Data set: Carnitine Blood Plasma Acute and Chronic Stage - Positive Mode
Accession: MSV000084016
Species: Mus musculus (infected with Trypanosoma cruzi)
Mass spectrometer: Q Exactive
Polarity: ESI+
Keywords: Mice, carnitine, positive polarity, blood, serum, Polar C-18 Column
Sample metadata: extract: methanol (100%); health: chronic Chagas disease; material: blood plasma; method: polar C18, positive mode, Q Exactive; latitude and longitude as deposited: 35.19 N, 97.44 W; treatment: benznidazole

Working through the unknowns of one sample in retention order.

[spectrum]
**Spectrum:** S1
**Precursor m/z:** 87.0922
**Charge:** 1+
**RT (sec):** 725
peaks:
59.0611 : 23 "C2H7N2+ (C2H4 lost)"
60.0451 : 7
70.0657 : 40 "C4H8N+ (NH3 lost)"
72.0769 : 4
87.0921 : 100 "C4H11N2+ (precursor)"
Ion C4H11N2+, likely [M+H]+ of C4H10N2; structure open.

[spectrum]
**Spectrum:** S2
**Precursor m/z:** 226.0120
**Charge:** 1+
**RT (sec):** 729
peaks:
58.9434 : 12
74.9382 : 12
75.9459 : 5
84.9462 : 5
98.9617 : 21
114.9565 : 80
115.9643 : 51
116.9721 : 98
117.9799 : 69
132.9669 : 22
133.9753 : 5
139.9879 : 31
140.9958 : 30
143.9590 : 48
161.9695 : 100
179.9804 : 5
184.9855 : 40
Likely inorganic or metal-containing ion.

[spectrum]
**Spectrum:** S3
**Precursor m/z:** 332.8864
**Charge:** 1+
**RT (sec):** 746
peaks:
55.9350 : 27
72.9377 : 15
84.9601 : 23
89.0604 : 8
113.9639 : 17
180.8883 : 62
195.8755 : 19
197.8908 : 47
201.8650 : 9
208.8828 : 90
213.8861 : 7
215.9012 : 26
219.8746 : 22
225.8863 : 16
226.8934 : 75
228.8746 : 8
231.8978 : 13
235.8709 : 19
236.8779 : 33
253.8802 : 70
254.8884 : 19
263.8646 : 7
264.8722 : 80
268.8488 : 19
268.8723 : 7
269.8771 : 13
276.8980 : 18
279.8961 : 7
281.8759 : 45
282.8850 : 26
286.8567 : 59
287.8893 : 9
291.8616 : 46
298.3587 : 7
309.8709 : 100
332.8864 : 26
Likely inorganic or metal-containing ion.

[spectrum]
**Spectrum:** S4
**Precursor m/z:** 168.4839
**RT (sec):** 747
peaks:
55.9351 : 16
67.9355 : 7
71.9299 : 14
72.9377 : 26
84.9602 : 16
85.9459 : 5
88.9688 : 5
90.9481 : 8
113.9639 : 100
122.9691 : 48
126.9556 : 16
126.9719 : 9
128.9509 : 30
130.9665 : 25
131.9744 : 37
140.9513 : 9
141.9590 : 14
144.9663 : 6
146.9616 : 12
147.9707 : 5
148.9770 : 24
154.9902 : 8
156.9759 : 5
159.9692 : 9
Likely inorganic or metal-containing ion.

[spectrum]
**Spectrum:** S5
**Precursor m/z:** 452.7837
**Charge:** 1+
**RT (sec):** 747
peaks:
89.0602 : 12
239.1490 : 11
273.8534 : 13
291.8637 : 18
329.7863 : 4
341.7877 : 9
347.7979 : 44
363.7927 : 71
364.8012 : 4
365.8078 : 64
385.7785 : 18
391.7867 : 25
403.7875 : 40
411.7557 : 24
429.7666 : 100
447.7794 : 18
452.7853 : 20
Likely inorganic or metal-containing ion.
